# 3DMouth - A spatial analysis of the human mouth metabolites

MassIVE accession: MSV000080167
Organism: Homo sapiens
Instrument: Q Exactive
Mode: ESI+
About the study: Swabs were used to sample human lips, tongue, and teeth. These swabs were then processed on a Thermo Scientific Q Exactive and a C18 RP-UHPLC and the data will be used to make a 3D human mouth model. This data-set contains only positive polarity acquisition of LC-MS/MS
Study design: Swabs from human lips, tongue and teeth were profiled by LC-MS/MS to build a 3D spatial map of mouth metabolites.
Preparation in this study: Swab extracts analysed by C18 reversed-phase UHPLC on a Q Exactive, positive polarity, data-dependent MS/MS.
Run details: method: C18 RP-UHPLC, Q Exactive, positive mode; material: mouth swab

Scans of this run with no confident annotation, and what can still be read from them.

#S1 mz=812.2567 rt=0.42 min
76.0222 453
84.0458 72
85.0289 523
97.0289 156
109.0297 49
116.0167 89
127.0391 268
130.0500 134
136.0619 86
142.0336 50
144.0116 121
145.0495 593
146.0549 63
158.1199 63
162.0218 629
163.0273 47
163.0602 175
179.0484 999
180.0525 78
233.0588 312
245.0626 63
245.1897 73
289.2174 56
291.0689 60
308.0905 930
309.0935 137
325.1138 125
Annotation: Low-mass fragments fit 130.0500 C5H8NO3+, 85.0289 C4H5O2+, 84.0458 C4H6NO+.

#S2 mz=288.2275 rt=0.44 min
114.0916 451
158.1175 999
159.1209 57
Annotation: Formula candidates: C14H30N3O3+ 0.46.

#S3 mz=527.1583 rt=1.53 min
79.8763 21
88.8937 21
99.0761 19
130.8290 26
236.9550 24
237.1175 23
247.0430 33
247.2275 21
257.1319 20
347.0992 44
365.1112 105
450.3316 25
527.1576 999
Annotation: C18H32NaO16+; most likely C18H32O16 as [M+Na]+. No structure assigned.

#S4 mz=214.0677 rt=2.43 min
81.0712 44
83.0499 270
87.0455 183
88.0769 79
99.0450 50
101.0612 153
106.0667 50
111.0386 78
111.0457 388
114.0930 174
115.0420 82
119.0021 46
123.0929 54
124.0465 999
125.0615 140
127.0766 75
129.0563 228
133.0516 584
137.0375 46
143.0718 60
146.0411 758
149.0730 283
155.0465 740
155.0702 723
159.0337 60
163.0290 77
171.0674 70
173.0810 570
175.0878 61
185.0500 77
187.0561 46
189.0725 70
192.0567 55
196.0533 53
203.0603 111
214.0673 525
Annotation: Low-mass fragments fit 101.0612 C5H9O2+, 87.0455 C4H7O2+, 83.0499 C5H7O+.

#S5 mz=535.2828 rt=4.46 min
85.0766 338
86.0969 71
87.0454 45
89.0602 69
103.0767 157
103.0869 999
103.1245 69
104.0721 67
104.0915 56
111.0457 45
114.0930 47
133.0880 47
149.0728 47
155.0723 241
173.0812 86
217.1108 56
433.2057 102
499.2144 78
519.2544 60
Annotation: Low-mass fragments fit 103.1245 C5H15N2+, 103.0869 C4H11N2O+, 103.0767 C5H11O2+, 86.0969 C5H12N+, 85.0766 C4H9N2+.

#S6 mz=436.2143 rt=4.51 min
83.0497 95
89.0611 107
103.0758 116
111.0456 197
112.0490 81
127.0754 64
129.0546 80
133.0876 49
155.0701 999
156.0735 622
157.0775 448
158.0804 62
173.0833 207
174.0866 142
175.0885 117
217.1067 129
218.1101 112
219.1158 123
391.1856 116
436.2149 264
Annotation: Reads as magnesium adduct ion (MgC16H34N3O9+). Estimated probability 0.76.

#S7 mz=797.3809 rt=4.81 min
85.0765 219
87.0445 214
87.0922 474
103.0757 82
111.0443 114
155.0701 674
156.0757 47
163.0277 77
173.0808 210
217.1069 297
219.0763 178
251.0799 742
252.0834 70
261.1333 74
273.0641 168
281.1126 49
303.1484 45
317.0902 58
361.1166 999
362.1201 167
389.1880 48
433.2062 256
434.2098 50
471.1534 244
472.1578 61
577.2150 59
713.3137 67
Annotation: Low-mass fragments fit 87.0922 C4H11N2+, 87.0445 C4H7O2+, 85.0765 C4H9N2+.

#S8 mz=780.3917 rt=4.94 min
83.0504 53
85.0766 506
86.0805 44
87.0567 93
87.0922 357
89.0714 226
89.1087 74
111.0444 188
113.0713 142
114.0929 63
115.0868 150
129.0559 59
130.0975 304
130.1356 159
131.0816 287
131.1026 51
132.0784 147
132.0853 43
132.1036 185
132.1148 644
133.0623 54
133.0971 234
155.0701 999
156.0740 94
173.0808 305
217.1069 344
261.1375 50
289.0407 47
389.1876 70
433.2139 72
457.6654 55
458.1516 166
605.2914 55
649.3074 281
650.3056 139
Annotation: Low-mass fragments fit 133.0971 C5H13N2O2+, 115.0868 C5H11N2O+, 89.0714 C3H9N2O+, 87.0922 C4H11N2+, 85.0766 C4H9N2+.

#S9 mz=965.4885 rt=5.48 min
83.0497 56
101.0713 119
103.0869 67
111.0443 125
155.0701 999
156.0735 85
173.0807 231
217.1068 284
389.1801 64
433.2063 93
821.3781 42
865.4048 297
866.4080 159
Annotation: Low-mass fragments fit 103.0869 C4H11N2O+, 101.0713 C4H9N2O+.

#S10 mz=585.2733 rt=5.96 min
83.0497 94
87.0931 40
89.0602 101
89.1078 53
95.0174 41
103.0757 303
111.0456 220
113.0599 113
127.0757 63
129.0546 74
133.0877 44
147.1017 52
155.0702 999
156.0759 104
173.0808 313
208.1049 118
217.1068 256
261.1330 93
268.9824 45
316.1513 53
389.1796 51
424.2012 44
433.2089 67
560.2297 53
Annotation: Low-mass fragments fit 111.0456 C6H7O2+, 89.1078 C4H13N2+, 89.0602 C4H9O2+.

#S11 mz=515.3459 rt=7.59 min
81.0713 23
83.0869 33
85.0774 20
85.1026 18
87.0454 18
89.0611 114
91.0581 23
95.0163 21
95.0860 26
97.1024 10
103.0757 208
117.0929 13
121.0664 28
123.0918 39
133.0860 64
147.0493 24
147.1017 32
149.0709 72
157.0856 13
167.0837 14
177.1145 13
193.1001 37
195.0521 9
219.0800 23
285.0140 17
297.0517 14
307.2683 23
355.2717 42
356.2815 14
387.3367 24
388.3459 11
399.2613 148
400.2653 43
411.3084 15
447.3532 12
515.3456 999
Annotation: Best ion formula, uncertain: C28H48N2NaO5+. This ion alone may not settle the call. Estimated probability 0.78.

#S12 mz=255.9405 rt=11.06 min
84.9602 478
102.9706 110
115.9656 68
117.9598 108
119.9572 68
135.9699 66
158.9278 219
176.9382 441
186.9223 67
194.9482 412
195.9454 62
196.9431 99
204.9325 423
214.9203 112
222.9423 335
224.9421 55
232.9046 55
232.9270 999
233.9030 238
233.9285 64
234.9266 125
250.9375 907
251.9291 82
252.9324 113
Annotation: Likely inorganic or metal-containing ion. Estimated probability 0.80.
